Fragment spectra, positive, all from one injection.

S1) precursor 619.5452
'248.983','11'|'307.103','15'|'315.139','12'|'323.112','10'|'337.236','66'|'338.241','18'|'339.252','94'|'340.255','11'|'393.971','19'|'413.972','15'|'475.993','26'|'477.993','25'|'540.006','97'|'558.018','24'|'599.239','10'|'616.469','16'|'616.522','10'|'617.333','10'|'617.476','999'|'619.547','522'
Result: Likely inorganic or metal-containing ion. A better scan would help confirm this. Estimated probability 0.78. tR 5.8 min.

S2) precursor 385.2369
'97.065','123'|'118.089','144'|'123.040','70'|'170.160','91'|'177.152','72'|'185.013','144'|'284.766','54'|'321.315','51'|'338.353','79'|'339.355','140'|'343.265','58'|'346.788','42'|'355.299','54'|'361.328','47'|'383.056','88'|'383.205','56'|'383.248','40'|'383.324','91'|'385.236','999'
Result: Best ion formula, uncertain: C22H34NaO4+. A better scan would help confirm this. tR 5.6 min.

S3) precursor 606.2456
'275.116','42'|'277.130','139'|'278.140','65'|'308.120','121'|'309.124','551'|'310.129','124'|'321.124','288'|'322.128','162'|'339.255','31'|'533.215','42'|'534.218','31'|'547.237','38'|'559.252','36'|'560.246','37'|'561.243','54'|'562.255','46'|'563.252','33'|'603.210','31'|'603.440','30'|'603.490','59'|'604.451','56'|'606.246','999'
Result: Ranked ion formulas (unconfirmed): C26H40NO15+ (85% of fragment height). tR 5.8 min.

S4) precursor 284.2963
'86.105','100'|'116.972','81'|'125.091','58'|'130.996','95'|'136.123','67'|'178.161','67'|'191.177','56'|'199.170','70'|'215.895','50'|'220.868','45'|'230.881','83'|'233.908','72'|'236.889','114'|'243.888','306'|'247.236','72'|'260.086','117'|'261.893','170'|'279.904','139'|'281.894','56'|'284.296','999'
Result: Best ion formula, uncertain: C18H38NO+. A better scan would help confirm this. tR 5.5 min.

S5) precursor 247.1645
'80.948','34'|'103.987','64'|'121.092','57'|'124.050','72'|'124.089','999' [C6H10N3+ loss of C6H9N3]|'125.088','134'|'126.166','32'|'148.090','81'|'165.114','62' [C8H13N4+ loss of C4H6N2]|'189.123','72'|'189.969','53'|'200.199','64'|'206.115','49'|'230.892','51'|'231.887','49'|'240.873','144'
Result: Ion formula C12H19N6+; adduct and structure open. A better scan would help confirm this. Estimated probability 0.93. tR 5.6 min.

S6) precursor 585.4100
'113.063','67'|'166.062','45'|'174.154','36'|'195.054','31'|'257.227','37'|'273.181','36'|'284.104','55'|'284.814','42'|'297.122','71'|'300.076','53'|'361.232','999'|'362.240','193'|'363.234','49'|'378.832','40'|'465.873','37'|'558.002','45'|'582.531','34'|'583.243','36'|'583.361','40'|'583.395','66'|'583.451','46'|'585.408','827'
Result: Ranked ion formulas (unconfirmed): C31H57N2O8+ (61% of fragment height). If right, neutral C31H56N2O8, [M+H]+. Under C31H57N2O8+: peaks explained: 361.232 C17H33N2O6+, 297.122 C17H17N2O3+. tR 5.5 min.

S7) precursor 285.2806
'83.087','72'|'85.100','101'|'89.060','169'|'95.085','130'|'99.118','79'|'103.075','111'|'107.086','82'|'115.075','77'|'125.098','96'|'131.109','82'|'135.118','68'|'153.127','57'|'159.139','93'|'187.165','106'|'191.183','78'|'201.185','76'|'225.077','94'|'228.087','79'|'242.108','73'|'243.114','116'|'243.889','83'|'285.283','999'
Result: Low-mass fragments fit 99.118 C7H15+, 89.060 C4H9O2+, 85.100 C6H13+, 83.087 C6H11+. Often a marker: 89.060 (polyethylene glycol unit); isomers are possible. tR 5.8 min.

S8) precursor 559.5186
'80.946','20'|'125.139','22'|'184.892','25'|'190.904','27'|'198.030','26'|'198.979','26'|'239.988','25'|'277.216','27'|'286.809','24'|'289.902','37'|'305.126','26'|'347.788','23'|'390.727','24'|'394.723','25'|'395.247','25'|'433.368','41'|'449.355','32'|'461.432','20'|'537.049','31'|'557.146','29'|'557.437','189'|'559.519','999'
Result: Best ion formula, uncertain: C34H68N2NaO2+. Another ion of the same compound would help confirm this. tR 6.0 min.

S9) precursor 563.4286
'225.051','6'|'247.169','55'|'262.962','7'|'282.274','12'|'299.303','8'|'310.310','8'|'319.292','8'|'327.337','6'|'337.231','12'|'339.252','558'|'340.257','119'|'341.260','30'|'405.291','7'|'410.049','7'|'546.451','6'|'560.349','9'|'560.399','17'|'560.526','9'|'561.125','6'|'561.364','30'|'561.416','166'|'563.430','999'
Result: Best ion formula, uncertain: C32H60NaO6+. Estimated probability 0.59. tR 5.5 min.

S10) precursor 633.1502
'195.000','21'|'207.060','22'|'209.038','29'|'226.046','33'|'268.000','24'|'279.242','22'|'302.164','22'|'329.253','21'|'332.102','44'|'355.084','23'|'356.073','41'|'357.072','41' [C20H14NaO5+]|'361.037','25'|'361.198','24'|'371.101','37'|'372.102','83'|'373.101','90'|'452.658','27'|'565.160','43' [C26H29O14+ loss of CHNaO2]|'630.472','28'|'631.376','26'|'633.150','999' [C27H30NaO16+ precursor]
Result: Best ion formula, uncertain: C27H30NaO16+. Another ion of the same compound would help confirm this. Estimated probability 0.72. tR 5.7 min.

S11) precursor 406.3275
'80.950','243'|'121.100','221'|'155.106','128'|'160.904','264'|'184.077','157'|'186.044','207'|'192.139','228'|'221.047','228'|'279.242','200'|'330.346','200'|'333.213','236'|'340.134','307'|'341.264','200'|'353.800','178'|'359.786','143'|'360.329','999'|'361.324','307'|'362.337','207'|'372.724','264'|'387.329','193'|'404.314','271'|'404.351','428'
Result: Best ion formula, uncertain: C25H44NO3+. A better scan would help confirm this. tR 5.5 min.

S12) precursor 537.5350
'82.945','45'|'160.200','45'|'184.895','56'|'190.905','56'|'200.859','58'|'205.005','45'|'214.992','59'|'281.296','359' [C18H37N2+]|'282.279','835' [C18H36NO+]|'282.822','48'|'283.278','87'|'289.218','52'|'299.308','596' [C18H39N2O+]|'300.313','93'|'305.280','50'|'318.793','56'|'320.785','47'|'371.835','49'|'424.739','57'|'489.811','50'|'504.314','48'|'537.540','999' [C34H69N2O2+ precursor]
Result: Best ion formula, uncertain: C34H69N2O2+. Class: Fatty Acyls. Estimated probability 0.58. tR 6.0 min.
Ranked candidates for C34H68N2O2 [M+H]+: N-[2-(hexadecanoylamino)ethyl]hexadecanamide, CCCCCCCCCCCCCCCC(=O)NCCNC(=O)CCCCCCCCCCCCCCC (39%) | 2-hexyl-N-[2-(2-hexyldecanoylamino)ethyl]decanamide, CCCCCCCCC(CCCCCC)C(=O)NCCNC(=O)C(CCCCCC)CCCCCCCC (4%) | none of these (57%)

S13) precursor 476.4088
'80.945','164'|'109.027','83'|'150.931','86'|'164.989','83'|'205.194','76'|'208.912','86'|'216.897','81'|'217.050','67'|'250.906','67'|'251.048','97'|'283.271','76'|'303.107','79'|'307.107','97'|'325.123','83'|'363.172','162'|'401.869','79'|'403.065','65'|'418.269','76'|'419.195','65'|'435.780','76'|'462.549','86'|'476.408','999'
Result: Ion formula C28H55NNaO3+; adduct and structure open. Another ion of the same compound would help confirm this. tR 5.9 min.

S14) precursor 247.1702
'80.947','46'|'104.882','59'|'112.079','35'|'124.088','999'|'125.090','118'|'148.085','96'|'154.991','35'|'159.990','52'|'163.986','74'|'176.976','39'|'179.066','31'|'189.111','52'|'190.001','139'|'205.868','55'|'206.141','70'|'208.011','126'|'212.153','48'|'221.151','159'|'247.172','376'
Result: Best ion formula, uncertain: C16H23O2+. Estimated probability 0.74. tR 5.5 min.

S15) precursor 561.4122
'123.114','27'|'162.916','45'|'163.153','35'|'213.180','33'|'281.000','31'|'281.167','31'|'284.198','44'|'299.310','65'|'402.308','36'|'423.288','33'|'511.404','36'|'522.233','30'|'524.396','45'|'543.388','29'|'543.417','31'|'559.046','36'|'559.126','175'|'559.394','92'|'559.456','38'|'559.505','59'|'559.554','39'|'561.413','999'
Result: Best ion formula, uncertain: C32H58NaO6+. A better scan would help confirm this. tR 5.4 min.

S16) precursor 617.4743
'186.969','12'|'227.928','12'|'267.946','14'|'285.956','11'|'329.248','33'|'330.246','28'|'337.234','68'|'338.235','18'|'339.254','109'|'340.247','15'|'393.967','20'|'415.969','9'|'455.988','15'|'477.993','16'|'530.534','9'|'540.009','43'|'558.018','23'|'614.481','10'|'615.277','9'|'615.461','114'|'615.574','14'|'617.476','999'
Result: Best ion formula, uncertain: C36H66NaO6+. A better scan would help confirm this. tR 5.8 min.

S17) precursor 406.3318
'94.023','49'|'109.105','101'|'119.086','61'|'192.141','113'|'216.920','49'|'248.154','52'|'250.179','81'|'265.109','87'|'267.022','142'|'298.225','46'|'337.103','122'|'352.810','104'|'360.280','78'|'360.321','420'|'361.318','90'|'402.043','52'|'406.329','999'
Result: Best ion formula, uncertain: C25H44NO3+. A better scan would help confirm this. tR 5.5 min.

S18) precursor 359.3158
'81.070','121' [C6H9+]|'83.086','405' [C6H11+]|'85.100','320' [C6H13+]|'87.079','79' [C5H11O+]|'94.073','67'|'95.085','399' [C7H11+]|'96.089','67'|'97.101','155' [C7H13+]|'113.137','69'|'123.116','132' [C9H15+]|'125.133','84' [C9H17+]|'127.150','86' [C9H19+]|'153.126','120' [C10H17O+]|'169.200','135'|'233.215','104'|'267.268','879' [C18H35O+ loss of C3H8O3]|'268.274','100'|'285.285','169'|'286.282','90'|'341.308','999' [C21H41O3+ loss of H2O]|'342.310','287'|'343.319','97'
Result: Likely the lipid MG 18:0 (C21H42O4, [M+H]+). Estimated probability 0.74. tR 5.5 min.

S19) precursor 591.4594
'221.085','31'|'239.107','24'|'277.223','28'|'299.140','31'|'301.148','63'|'302.150','53'|'305.094','28'|'306.095','47'|'307.263','999' [C20H35O2+]|'308.266','164'|'311.222','55' [C18H31O4+]|'339.256','150' [C20H35O4+]|'340.263','22'|'391.356','39'|'559.481','45'|'577.484','25'|'588.435','28'|'588.555','237'|'589.286','20'|'589.443','173'|'589.555','54'|'591.463','619' [C36H63O6+ precursor]
Result: Best ion formula, uncertain: C36H63O6+. A better scan would help confirm this. Estimated probability 0.65. tR 5.7 min.

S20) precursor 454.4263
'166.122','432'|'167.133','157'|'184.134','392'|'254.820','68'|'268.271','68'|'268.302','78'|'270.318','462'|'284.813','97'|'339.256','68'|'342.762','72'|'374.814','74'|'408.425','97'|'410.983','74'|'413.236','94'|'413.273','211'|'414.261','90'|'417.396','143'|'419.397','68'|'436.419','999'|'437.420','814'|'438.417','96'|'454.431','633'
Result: Ranked ion formulas (unconfirmed): C28H56NO3+ (53% of fragment height). If right, neutral C28H55NO3, [M+H]+. Under C28H56NO3+: peaks explained: 436.419 C28H54NO2+, 270.318 C18H40N+, 268.302 C18H38N+, 184.134 C10H18NO2+, 166.122 C10H16NO+. Precursor loses H2O to 436.419. tR 5.9 min.

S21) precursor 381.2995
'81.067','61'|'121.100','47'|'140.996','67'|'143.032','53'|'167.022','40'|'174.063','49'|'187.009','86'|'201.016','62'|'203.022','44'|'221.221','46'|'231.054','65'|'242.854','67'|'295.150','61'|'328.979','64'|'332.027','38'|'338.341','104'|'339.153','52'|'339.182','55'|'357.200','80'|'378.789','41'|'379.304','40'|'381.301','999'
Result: Ion formula C21H42NaO4+; adduct and structure open. Another ion of the same compound would help confirm this. tR 5.5 min.

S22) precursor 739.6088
'125.023','70'|'162.909','62'|'199.024','68'|'299.220','62'|'343.041','64'|'360.984','76'|'371.315','64' [C22H43O4+]|'376.969','70'|'381.159','74'|'381.302','999'|'382.300','229'|'385.166','94'|'411.964','64'|'437.193','83'|'455.831','102'|'527.044','100'|'532.125','59'|'569.375','59'|'589.261','74'|'695.267','74'|'699.041','62'|'737.512','60'
Result: Ion formula C42H84NaO8+; adduct and structure open. A better scan would help confirm this. Estimated probability 0.90. tR 5.5 min.

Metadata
Organism or sample type: Homo sapiens
Acquired on: maXis
Preparation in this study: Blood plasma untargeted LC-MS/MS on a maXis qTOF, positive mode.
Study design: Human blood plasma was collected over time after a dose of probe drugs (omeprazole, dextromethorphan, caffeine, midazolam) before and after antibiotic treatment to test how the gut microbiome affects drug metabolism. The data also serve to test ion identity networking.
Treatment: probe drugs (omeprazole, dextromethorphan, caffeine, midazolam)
Clinical group: after antibiotics
Time: 360 min after dosing
Method: LC-MS/MS positive mode maXis
Material: blood plasma
Study: INN - Drug Metabolism Blood
Tags: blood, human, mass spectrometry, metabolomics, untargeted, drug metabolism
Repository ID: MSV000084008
